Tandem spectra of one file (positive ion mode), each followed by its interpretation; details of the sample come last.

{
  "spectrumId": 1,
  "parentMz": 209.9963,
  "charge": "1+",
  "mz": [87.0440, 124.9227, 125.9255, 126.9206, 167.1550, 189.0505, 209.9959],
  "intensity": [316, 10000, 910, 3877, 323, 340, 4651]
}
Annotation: Likely inorganic or metal-containing ion. Elutes at 4.6 min.

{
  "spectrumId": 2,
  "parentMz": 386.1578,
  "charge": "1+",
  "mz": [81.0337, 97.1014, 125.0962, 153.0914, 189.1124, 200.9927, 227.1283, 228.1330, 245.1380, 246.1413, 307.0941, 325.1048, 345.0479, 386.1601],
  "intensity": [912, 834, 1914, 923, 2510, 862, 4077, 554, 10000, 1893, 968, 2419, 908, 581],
  "assignment": ["C5H5O+", "C7H13+", "C8H13O+", "C9H13O2+", "C9H17O4+", "", "C12H19O4+", "", "C12H21O5+", "", "C12H20O7P+", "C12H22O8P+", "", "C14H29NO9P+ (precursor)"]
}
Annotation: Best ion formula, uncertain: C14H29NO9P+. Elutes at 4.9 min.

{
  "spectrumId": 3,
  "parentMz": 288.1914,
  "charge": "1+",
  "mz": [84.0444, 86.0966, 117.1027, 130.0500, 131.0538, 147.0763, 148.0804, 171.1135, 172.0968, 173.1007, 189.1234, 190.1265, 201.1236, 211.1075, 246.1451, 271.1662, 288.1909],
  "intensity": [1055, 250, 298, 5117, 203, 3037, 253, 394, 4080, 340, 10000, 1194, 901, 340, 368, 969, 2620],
  "assignment": ["C4H6NO+", "", "", "C5H8NO3+", "", "C5H11N2O3+", "", "", "C8H14NO3+", "", "C8H17N2O3+", "", "C9H17N2O3+", "", "", "C13H23N2O4+", "C13H26N3O4+ (precursor)"]
}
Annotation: Best ion formula, uncertain: C13H26N3O4+. Elutes at 4.1 min.

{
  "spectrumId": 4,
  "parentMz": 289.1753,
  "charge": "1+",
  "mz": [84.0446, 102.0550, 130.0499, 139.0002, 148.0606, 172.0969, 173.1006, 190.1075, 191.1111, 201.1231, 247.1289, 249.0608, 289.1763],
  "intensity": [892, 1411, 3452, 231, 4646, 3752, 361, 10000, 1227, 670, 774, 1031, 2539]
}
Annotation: Tentative formulas, best first: C13H25N2O5+ 0.53. If right, neutral C13H24N2O5, [M+H]+. If C13H25N2O5+: fragments: 247.1289 C10H19N2O5+, 201.1231 C9H17N2O3+, 190.1075 C8H16NO4+, 172.0969 C8H14NO3+, 148.0606 C5H10NO4+, 130.0499 C5H8NO3+, 102.0550 C4H8NO2+, 84.0446 C4H6NO+. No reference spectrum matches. Elutes at 4.3 min.

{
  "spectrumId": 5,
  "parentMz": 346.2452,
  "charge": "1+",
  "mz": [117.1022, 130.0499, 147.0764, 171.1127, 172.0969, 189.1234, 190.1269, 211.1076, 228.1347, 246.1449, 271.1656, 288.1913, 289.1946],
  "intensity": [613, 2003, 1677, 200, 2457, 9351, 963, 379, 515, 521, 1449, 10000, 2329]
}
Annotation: Tentative formulas, best first: C15H32N5O4+ 0.59. If right, neutral C15H31N5O4, [M+H]+. If C15H32N5O4+: assigned ions: 288.1913 C13H26N3O4+, 271.1656 C13H23N2O4+, 246.1449 C10H20N3O4+, 228.1347 C10H18N3O3+, 189.1234 C8H17N2O3+, 172.0969 C8H14NO3+, 147.0764 C5H11N2O3+, 130.0499 C5H8NO3+, 117.1022 C5H13N2O+. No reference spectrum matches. Elutes at 4.1 min.

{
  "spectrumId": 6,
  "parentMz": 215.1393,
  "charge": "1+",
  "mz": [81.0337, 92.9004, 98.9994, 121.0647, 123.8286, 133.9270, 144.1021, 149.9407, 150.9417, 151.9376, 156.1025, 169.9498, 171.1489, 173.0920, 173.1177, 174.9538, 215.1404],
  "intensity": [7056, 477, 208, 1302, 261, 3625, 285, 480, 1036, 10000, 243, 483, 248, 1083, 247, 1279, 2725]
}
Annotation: Best ion formula, uncertain: C10H19N2O3+. Another ion of the same compound would help confirm this. Some main peaks are unassigned, so the spectrum may be mixed. Elutes at 4.0 min.

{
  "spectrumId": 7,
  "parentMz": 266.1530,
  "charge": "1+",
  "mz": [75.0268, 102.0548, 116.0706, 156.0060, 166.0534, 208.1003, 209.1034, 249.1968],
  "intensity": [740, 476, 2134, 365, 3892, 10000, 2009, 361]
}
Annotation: Small ions: 116.0706 C5H10NO2+. Tentative formulas, best first: C10H24N3O3S+ 0.44. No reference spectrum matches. Elutes at 4.1 min.

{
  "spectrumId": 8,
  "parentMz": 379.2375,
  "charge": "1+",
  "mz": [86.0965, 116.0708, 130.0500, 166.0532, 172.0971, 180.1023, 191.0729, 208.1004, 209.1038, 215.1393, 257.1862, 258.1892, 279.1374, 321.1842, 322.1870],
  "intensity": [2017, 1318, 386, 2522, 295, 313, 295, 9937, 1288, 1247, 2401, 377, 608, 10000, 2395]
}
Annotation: Tentative formulas, best first: C24H31N2O2+ 0.57. If right, neutral C24H30N2O2, [M+H]+. If C24H31N2O2+: fragment formulas: 321.1842 C22H25O2+, 279.1374 C19H19O2+, 116.0708 C5H10NO2+, 86.0965 C5H12N+. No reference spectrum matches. Elutes at 4.2 min.

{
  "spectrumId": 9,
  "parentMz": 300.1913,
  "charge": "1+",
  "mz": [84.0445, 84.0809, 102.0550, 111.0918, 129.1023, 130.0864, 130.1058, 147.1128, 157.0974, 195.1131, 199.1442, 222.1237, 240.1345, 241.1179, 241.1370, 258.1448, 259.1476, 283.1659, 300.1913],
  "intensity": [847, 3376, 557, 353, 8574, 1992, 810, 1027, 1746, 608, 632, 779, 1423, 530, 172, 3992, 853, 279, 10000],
  "assignment": ["C4H6NO+", "C5H10N+", "C4H8NO2+", "C6H11N2+", "C6H13N2O+", "C6H12NO2+", "", "C6H15N2O2+", "C7H13N2O2+", "C10H15N2O2+", "C10H19N2O2+", "C11H16N3O2+", "C11H18N3O3+", "C11H17N2O4+", "", "C11H20N3O4+", "", "", "C14H26N3O4+ (precursor)"]
}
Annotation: Best ion formula, uncertain: C14H26N3O4+. Elutes at 4.4 min.

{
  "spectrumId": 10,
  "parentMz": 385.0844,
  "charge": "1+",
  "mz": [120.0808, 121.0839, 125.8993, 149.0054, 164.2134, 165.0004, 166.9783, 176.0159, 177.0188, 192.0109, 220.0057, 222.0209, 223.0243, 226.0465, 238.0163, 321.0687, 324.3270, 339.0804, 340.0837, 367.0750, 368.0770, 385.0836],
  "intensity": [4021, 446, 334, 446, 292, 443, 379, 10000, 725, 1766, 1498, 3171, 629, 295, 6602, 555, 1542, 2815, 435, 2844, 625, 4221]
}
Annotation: Losses from the precursor: H2O to 367.0750. Small ions: 120.0808 C8H10N+. No confident formula. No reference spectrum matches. Elutes at 4.3 min.

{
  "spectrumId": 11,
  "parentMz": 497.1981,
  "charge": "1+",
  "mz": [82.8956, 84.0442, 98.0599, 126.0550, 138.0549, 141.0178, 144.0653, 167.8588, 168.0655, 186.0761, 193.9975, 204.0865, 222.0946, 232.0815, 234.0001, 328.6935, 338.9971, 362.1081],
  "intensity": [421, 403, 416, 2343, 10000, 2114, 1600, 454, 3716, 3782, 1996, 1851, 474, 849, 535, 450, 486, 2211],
  "assignment": ["", "C4H6NO+", "C5H8NO+", "C6H8NO2+", "C7H8NO2+", "C6H5O4+", "C6H10NO3+", "", "C8H10NO3+", "C8H12NO4+", "", "C8H14NO5+", "", "C9H14NO6+", "", "", "", "C14H20NO10+"]
}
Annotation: Likely (NAG)(NAM)-None, CC(=O)NC1C(OC2C(CO)OC(O)C(NC(C)=O)C2OC(C)C(=O)O)OC(CO)C(O)C1O or a close isomer (C19H32N2O13, [M+H]+). Elutes at 4.8 min.
Candidates for C19H32N2O13 [M+H]+, with the chance of each: (NAG)(NAM)-None, CC(=O)NC1C(OC2C(CO)OC(O)C(NC(C)=O)C2OC(C)C(=O)O)OC(CO)C(O)C1O (23%); beta-MurNAc-(1->4)-GlcpNAc, CC(=O)NC1C(O)OC(CO)C(OC2OC(CO)C(O)C(OC(C)C(=O)O)C2NC(C)=O)C1O (15%); none of these (62%)

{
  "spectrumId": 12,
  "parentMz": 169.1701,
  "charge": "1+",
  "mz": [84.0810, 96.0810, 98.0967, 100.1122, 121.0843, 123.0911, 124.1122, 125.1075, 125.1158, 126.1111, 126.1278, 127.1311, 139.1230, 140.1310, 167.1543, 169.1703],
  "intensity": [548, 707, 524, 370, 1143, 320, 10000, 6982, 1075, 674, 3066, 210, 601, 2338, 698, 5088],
  "assignment": ["C5H10N+", "C6H10N+", "C6H12N+", "", "", "", "C8H14N+", "C7H13N2+", "", "", "C8H16N+", "", "C8H15N2+", "", "", "C10H21N2+ (precursor)"]
}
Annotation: C10H21N2+; most likely C10H20N2 as [M+H]+. No structure assigned. Elutes at 4.4 min.

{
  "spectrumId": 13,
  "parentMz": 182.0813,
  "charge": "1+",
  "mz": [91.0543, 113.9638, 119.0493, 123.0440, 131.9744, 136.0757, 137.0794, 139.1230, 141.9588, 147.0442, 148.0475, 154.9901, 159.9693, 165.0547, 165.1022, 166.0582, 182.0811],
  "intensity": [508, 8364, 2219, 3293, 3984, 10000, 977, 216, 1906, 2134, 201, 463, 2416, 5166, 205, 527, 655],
  "assignment": ["C7H7+", "", "C8H7O+", "C7H7O2+", "", "C8H10NO+", "", "", "", "C9H7O2+", "", "", "", "C9H9O3+", "", "", "C9H12NO3+ (precursor)"]
}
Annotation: Likely Tyrosine, NC(Cc1ccc(O)cc1)C(=O)O or a close isomer (C9H11NO3, [M+H]+). Elutes at 4.8 min.
Candidates for C9H11NO3 [M+H]+, with the chance of each: Tyrosine, NC(Cc1ccc(O)cc1)C(=O)O (47%); none of these (53%)

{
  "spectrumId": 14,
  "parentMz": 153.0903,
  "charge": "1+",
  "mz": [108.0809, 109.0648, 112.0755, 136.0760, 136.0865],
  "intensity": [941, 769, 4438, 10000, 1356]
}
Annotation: Small ions: 136.0865 C7H10N3+, 112.0755 C6H10NO+, 109.0648 C7H9O+, 108.0809 C7H10N+. No confident formula. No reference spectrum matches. Elutes at 4.1 min.

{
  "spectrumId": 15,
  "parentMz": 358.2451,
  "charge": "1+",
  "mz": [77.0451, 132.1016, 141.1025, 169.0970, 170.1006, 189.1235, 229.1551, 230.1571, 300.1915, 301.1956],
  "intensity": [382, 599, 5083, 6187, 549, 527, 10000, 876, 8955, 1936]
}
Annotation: Tentative formulas, best first: C16H32N5O4+ 0.64. If right, neutral C16H31N5O4, [M+H]+. If C16H32N5O4+: peaks explained: 300.1915 C14H26N3O4+, 229.1551 C11H21N2O3+, 189.1235 C8H17N2O3+, 169.0970 C8H13N2O2+, 141.1025 C7H13N2O+, 132.1016 C6H14NO2+. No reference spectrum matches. Elutes at 4.2 min.

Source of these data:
Organism: Homo sapiens
Instrument: Q Exactive
Clinical group: cystic fibrosis
Material: sputum
Extract: methanol, then water/methanol 4:1
Treatment: tobramycin
Method: HILIC positive DDA Q Exactive
Project: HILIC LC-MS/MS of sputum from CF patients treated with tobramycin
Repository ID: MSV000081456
